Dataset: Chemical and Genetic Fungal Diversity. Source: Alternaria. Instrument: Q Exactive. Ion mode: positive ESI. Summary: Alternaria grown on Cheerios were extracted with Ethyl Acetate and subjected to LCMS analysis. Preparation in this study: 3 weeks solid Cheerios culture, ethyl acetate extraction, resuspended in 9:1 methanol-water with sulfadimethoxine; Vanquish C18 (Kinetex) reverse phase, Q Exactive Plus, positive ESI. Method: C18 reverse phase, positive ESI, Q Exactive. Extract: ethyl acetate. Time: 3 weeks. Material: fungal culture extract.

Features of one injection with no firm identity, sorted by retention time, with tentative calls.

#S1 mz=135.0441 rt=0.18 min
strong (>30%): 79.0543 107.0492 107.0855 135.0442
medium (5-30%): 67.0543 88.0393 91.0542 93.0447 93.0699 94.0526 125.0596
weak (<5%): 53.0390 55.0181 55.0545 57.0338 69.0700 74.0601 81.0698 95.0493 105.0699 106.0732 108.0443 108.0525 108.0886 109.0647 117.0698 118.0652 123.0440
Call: Composition C8H7O2+; not identified further.

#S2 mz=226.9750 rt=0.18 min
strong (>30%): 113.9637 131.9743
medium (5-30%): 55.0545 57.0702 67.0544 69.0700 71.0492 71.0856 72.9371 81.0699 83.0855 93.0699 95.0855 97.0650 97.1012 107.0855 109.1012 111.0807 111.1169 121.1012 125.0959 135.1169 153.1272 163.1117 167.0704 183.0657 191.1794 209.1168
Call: Reads as iron adduct ion (FeC6H7N2O4+). Estimated probability 0.68.

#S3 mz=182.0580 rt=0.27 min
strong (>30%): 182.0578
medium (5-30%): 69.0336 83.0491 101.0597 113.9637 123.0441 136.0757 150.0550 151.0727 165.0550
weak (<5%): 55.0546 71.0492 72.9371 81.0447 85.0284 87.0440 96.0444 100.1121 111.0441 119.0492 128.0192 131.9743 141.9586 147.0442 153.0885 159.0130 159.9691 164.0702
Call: Fragments with one fitting formula: 123.0441 C7H7O2+, 111.0441 C6H7O2+, 101.0597 C5H9O2+, 96.0444 C5H6NO+, 87.0440 C4H7O2+, 81.0447 C4H5N2+, 71.0492 C4H7O+, 69.0336 C4H5O+, 55.0546 C4H7+.
